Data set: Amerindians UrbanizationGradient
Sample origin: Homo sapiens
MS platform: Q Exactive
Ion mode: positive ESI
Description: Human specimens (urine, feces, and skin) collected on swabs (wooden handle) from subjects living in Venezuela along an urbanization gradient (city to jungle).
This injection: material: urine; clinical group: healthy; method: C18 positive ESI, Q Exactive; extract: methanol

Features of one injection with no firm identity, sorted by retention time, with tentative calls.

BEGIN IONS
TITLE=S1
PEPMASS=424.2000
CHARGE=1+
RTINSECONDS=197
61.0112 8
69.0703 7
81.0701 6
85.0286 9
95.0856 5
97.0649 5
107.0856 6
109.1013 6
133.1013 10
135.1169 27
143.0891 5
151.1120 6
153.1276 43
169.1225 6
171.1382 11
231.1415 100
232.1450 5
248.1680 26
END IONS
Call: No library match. Ranked ion formulas (unconfirmed): C18H34NO8S+ (score 0.68, explains 100%). The first would be C18H30O8S as [M+NH4]+. If C18H34NO8S+: peaks explained: 248.1680 C12H26NO2S+, 231.1415 C12H23O2S+, 171.1382 C10H19O2+, 169.1225 C10H17O2+, 153.1276 C10H17O+, 151.1120 C10H15O+, 143.0891 C8H15S+, 135.1169 C10H15+, 133.1013 C10H13+, 109.1013 C8H13+, 107.0856 C8H11+, 97.0649 C6H9O+, 95.0856 C7H11+, 85.0286 C4H5O2+, 81.0701 C6H9+, 69.0703 C5H9+, 61.0112 C2H5S+. Precursor loses C6H8O6 to 248.1680.

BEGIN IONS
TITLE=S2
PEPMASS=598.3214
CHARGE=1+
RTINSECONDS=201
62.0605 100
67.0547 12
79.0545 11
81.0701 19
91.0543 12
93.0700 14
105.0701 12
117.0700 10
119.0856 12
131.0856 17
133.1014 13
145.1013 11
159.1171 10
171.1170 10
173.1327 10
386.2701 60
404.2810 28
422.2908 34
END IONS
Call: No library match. Ranked ion formulas (unconfirmed): C30H48NO11+ (score 0.53, explains 100%). If C30H48NO11+: peaks explained: 422.2908 C24H40NO5+, 404.2810 C24H38NO4+, 386.2701 C24H36NO3+, 173.1327 C13H17+, 171.1170 C13H15+, 159.1171 C12H15+, 145.1013 C11H13+, 133.1014 C10H13+, 131.0856 C10H11+, 119.0856 C9H11+, 117.0700 C9H9+, 105.0701 C8H9+, 93.0700 C7H9+, 91.0543 C7H7+, 81.0701 C6H9+, 79.0545 C6H7+, 67.0547 C5H7+. Precursor loses C6H8O6 to 422.2908.

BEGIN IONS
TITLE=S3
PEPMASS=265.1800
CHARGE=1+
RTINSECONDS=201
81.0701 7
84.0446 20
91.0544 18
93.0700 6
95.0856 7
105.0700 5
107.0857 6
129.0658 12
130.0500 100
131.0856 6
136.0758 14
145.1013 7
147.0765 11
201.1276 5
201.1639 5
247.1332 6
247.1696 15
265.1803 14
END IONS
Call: Best ion formula, uncertain: C16H25O3+. Much of the strong signal is not assigned to this ion.

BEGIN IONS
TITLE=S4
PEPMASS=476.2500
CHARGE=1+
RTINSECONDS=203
60.0813 6 C3H10N+
81.0702 11 C6H9+
85.0286 20 C4H5O2+
93.0700 6 C7H9+
95.0857 9 C7H11+
107.0856 6 C8H11+
109.1013 7 C8H13+
112.0758 6 C6H10NO+
131.0854 6 C10H11+
133.1012 7 C10H13+
162.1127 100 C7H16NO3+
163.1161 13
187.1482 7 C14H19+
215.0699 7 C13H11O3+
229.1594 7 C16H21O+
247.1694 20 C16H23O2+
265.1799 21 C16H25O3+
300.1595 7
END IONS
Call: Best ion formula, uncertain: C22H38NO10+. A better scan would help confirm this. Confidence 0.69.

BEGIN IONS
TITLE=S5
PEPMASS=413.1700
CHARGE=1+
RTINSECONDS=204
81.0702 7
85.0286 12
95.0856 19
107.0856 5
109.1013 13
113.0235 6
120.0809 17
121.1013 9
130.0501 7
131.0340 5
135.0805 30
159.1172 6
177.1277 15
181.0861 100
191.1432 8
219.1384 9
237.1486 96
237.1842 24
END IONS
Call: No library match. Ranked ion formulas (unconfirmed): C22H25N2O6+ (score 0.28, explains 94%). Small ions: 159.1172 C12H15+, 130.0501 C5H8NO3+, 121.1013 C9H13+, 120.0809 C8H10N+, 113.0235 C5H5O3+, 109.1013 C8H13+, 107.0856 C8H11+, 95.0856 C7H11+, 85.0286 C4H5O2+, 81.0702 C6H9+.

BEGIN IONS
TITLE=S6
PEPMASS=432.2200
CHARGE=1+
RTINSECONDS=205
81.0701 20 C6H9+
93.0701 16 C7H9+
95.0856 31 C7H11+
109.1013 23 C8H13+
119.0857 21 C9H11+
133.1013 17 C10H13+
141.0910 19 C8H13O2+
161.1327 47 C12H17+
168.1021 24 C9H14NO2+
175.1483 25 C13H19+
177.1276 16 C12H17O+
185.1327 26 C14H17+
203.1433 68 C14H19O+
221.1540 100 C14H21O2+
237.1849 26 C15H25O2+
239.1643 70 C14H23O3+
255.1593 19 C14H23O4+
257.0810 17
END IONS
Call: Best ion formula, uncertain: C20H34NO9+. Confidence 0.81.

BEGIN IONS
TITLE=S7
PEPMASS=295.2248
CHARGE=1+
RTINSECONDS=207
67.0547 54 C5H7+
69.0703 47 C5H9+
71.0860 44 C5H11+
79.0545 34 C6H7+
81.0702 63 C6H9+
93.0700 58 C7H9+
95.0856 56 C7H11+
99.0806 40 C6H11O+
107.0857 53 C8H11+
109.1013 44 C8H13+
119.0857 41 C9H11+
121.1013 49 C9H13+
133.1013 43 C10H13+
147.1170 34 C11H15+
151.1121 36 C10H15O+
259.1333 32
277.2164 100 C18H29O2+ (H2O lost)
295.2249 34 precursor
END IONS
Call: Likely formula C18H30O3 ([M+H]+, ion C18H31O3+). Class: Fatty Acyls. Confidence 0.79.

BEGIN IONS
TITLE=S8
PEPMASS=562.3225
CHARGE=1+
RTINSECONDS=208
60.0813 16 C3H10N+
62.0606 6 C2H8NO+
69.0703 5 C5H9+
81.0702 8 C6H9+
85.0286 100 C4H5O2+
95.0857 7 C7H11+
109.1014 7 C8H13+
123.1169 5 C9H15+
133.1014 5 C10H13+
144.1021 5 C7H14NO2+
189.1640 13 C14H21+
207.1749 5 C14H23O+
386.2908 93 C21H40NO5+
387.2940 9
562.3229 28 precursor
END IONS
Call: Likely formula C27H47NO11 ([M+H]+, ion C27H48NO11+). Confidence 0.81.

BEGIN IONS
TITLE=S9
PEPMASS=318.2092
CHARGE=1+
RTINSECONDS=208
81.0701 29 C6H9+
93.0700 15 C7H9+
95.0856 33 C7H11+
99.0806 16 C6H11O+
107.0857 15 C8H11+
121.1013 24 C9H13+
131.0856 15 C10H11+
147.1170 33 C11H15+
162.0222 18 C5H8NO3S+
163.1483 16 C12H19+
177.1640 28 C13H21+
187.1483 41 C14H19+
213.1310 100 C12H21OS+
223.1696 50 C14H23O2+ (C2H9NOS lost)
227.1468 23 C13H23OS+ (C3H9NO2 lost)
255.1412 19 C14H23O2S+ (C2H9NO lost)
301.1828 59 C16H29O3S+ (NH3 lost)
318.2098 18 precursor
END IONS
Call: Best ion formula, uncertain: C16H32NO3S+. Confidence 0.76.

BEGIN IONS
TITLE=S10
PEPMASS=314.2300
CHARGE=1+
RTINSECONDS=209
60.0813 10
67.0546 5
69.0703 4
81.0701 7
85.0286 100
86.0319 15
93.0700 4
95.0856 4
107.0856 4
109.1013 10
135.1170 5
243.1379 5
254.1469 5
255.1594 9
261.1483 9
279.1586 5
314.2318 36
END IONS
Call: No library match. No confident formula. Small ions: 109.1013 C8H13+, 85.0286 C4H5O2+, 81.0701 C6H9+, 67.0546 C5H7+, 60.0813 C3H10N+.

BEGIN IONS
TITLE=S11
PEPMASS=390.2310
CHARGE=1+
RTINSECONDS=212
67.0546 12 C5H7+
81.0701 22 C6H9+
93.0700 8 C7H9+
95.0857 17 C7H11+
109.1013 11 C8H13+
121.1013 11 C9H13+
123.1170 9 C9H15+
133.1013 8 C10H13+
135.1169 13 C10H15+
149.1327 8 C11H17+
163.1120 7 C11H15O+
203.1798 11 C15H23+
215.1799 8 C16H23+
233.1902 9 C16H25O+
251.2007 100 C16H27O2+
269.2111 10 C16H29O3+
372.2210 7
373.2038 8
END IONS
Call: Best ion formula, uncertain: C22H32NO5+. Confidence 0.77.

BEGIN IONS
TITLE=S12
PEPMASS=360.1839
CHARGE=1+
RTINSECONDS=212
60.0813 13 C3H10N+
69.0703 5 C5H9+
81.0702 10 C6H9+
85.0286 100 C4H5O2+
88.0395 20 C3H6NO2+
93.0700 5 C7H9+
95.0856 10 C7H11+
107.0856 5 C8H11+
121.1012 5 C9H13+
130.0501 8 C5H8NO3+
163.1484 6 C12H19+
168.1749 7 C11H22N+
181.1590 6 C12H21O+
207.1204 14 C13H19S+
253.1258 7 C14H21O2S+
272.1679 11 C14H26NO2S+ (C3H4O3 lost)
283.1902 11 C16H27O4+ (CH3NOS lost)
360.1844 18 precursor
END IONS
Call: Best ion formula, uncertain: C17H30NO5S+. Confidence 0.89.

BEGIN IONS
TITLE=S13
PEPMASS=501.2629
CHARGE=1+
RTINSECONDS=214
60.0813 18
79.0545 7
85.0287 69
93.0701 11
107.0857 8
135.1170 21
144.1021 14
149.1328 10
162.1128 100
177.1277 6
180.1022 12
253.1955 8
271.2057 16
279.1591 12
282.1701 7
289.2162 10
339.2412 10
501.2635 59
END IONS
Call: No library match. Ranked ion formulas (unconfirmed): C24H41N2O7S+ (score 0.13, explains 100%). Small ions: 162.1128 C7H16NO3+, 149.1328 C11H17+, 144.1021 C7H14NO2+, 135.1170 C10H15+, 107.0857 C8H11+, 93.0701 C7H9+, 85.0287 C4H5O2+, 79.0545 C6H7+, 60.0813 C3H10N+.

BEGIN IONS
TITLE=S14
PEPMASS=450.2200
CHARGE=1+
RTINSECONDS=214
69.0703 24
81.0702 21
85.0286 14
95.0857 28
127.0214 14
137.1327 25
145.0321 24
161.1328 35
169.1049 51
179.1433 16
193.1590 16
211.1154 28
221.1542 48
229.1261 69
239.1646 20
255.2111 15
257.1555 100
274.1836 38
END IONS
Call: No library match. No confident formula. Small ions: 161.1328 C12H17+, 137.1327 C10H17+, 95.0857 C7H11+, 85.0286 C4H5O2+, 81.0702 C6H9+, 69.0703 C5H9+.

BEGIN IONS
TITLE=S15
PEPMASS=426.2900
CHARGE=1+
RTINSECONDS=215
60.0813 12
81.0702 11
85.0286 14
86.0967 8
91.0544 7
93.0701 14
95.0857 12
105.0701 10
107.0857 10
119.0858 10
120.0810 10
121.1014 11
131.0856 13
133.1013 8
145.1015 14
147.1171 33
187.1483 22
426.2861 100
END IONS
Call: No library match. Ranked ion formulas (unconfirmed): C29H36N3+ (score 0.30, explains 94%). Small ions: 147.1171 C11H15+, 145.1015 C11H13+, 133.1013 C10H13+, 131.0856 C10H11+, 121.1014 C9H13+, 120.0810 C8H10N+, 119.0858 C9H11+, 107.0857 C8H11+, 105.0701 C8H9+, 95.0857 C7H11+, 93.0701 C7H9+, 91.0544 C7H7+, 86.0967 C5H12N+, 85.0286 C4H5O2+, 81.0702 C6H9+, 60.0813 C3H10N+.

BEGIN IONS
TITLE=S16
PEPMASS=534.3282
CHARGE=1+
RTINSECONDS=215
62.0606 89 C2H8NO+
81.0701 7 C6H9+
95.0856 8 C7H11+
109.1013 4 C8H13+
113.0962 4 C7H13O+
141.0184 6 C6H5O4+
228.1961 5 C13H26NO2+
240.1960 6 C14H26NO2+
279.2319 5 C18H31O2+
322.2742 100 C20H36NO2+
323.2778 5
340.2852 45 C20H38NO3+
358.2957 26 C20H40NO4+
END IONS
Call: Likely formula C26H47NO10 ([M+H]+, ion C26H48NO10+). Confidence 0.79.

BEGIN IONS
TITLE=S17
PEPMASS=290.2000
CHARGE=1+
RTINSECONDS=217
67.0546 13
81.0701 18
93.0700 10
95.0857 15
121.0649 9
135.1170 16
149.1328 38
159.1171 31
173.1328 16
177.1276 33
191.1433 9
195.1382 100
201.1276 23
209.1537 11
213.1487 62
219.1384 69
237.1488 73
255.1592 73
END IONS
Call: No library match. No confident formula. Small ions: 95.0857 C7H11+, 81.0701 C6H9+, 67.0546 C5H7+.

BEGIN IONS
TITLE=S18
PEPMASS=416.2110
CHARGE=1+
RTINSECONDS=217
67.0547 7 C5H7+
81.0701 15 C6H9+
84.0446 19 C4H6NO+
88.0395 8 C3H6NO2+
93.0701 10 C7H9+
95.0857 11 C7H11+
107.0857 8 C8H11+
109.1013 8 C8H13+
113.0598 7 C6H9O2+
119.0856 9 C9H11+
121.1013 7 C9H13+
122.0272 11 C3H8NO2S+
130.0500 100 C5H8NO3+
133.1013 8 C10H13+
162.0222 7 C5H8NO3S+
175.1484 12 C13H19+
221.1540 9 C14H21O2+
235.1695 8 C15H23O2+
END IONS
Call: Likely formula C20H33NO6S ([M+H]+, ion C20H34NO6S+). Class: Carboxylic acids and derivatives. Confidence 0.74.

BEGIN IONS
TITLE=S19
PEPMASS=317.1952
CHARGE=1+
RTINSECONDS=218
67.0547 16 C5H7+
69.0703 18 C5H9+
71.0859 12 C5H11+
79.0545 16 C6H7+
81.0702 28 C6H9+
87.0442 39 C4H7O2+
93.0700 41 C7H9+
95.0856 16 C7H11+
99.0805 18 C6H11O+
107.0857 25 C8H11+
121.1013 16 C9H13+
135.1169 35 C10H15+
149.1327 100 C11H17+
167.1433 16 C11H19O+
177.1276 21
195.1381 17 C12H19O2+
263.1642 30 C16H23O3+ (3 H2O lost)
281.1743 13 C16H25O4+ (2 H2O lost)
END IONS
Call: Likely formula C16H28O6 ([M+H]+, ion C16H29O6+). Confidence 0.77.

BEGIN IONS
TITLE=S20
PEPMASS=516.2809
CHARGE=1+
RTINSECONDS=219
58.0657 51 C3H8N+
59.0735 67
60.0813 7 C3H10N+
81.0701 8 C6H9+
85.0286 70 C4H5O2+
95.0856 11 C7H11+
137.1327 4 C10H17+
144.1020 7 C7H14NO2+
151.1482 4 C11H19+
179.1432 6 C12H19O+
197.1537 5 C12H21O2+
281.1744 12 C16H25O4+
340.2487 100 C19H34NO4+
341.2518 7
516.2805 26 precursor
END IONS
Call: Best ion formula, uncertain: C25H42NO10+. Confidence 0.63.

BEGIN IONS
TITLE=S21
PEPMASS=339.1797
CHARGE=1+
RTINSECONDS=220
60.0813 9
79.0545 6 C6H7+
85.0286 100 C4H5O2+
86.0319 7
93.0700 6 C7H9+
149.1327 14 C11H17+
279.1589 15 C16H23O4+ (H5NaO2 lost)
280.1624 6
339.1781 15 precursor
END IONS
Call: Best ion formula, uncertain: C16H28NaO6+. Confidence 0.63.

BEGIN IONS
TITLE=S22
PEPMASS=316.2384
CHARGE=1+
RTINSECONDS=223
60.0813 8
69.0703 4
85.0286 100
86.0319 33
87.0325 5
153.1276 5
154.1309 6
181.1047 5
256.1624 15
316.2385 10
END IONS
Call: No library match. No confident formula. Small ions: 85.0286 C4H5O2+, 60.0813 C3H10N+.

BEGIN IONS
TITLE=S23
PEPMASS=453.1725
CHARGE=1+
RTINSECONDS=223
81.0701 7 C6H9+
95.0857 7 C7H11+
107.0859 5 C8H11+
109.1013 6 C8H13+
121.1012 5 C9H13+
181.0108 5 C6H6NaO5+
199.0215 26 C6H8NaO6+
215.1412 9 C13H20NaO+
217.0324 44 C6H10NaO7+
219.1383 10 C14H19O2+
237.1485 11 C14H21O3+
241.2165 15
259.1306 34 C14H20NaO3+
277.1414 100 C14H22NaO4+
277.1766 12 C15H26NaO3+
278.1447 6
435.1625 5 C20H28NaO9+ (H2O lost)
453.1737 30 precursor
END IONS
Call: Likely formula C20H30O10 ([M+Na]+, ion C20H30NaO10+). A better scan would help confirm this. Confidence 0.81.

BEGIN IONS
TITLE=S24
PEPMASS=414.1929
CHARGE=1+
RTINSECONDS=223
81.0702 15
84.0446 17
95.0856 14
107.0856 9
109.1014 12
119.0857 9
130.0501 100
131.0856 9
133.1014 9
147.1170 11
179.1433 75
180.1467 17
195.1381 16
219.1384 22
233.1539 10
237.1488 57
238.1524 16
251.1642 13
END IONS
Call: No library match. Ranked ion formulas (unconfirmed): C23H28NO6+ (score 0.14, explains 91%). Small ions: 147.1170 C11H15+, 133.1014 C10H13+, 131.0856 C10H11+, 130.0501 C5H8NO3+, 119.0857 C9H11+, 109.1014 C8H13+, 107.0856 C8H11+, 95.0856 C7H11+, 84.0446 C4H6NO+, 81.0702 C6H9+.

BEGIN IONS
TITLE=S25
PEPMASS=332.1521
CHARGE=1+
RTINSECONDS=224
76.0219 10 C2H6NS+
107.0857 5 C8H11+
109.1014 17 C8H13+
118.0322 10 C4H8NOS+
122.0272 100 C3H8NO2S+
133.1013 9 C10H13+
146.0272 9 C5H8NO2S+
164.0379 46 C5H10NO3S+
END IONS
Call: Likely formula C15H25NO5S ([M+H]+, ion C15H26NO5S+). Class: Carboxylic acids and derivatives. Confidence 0.90.
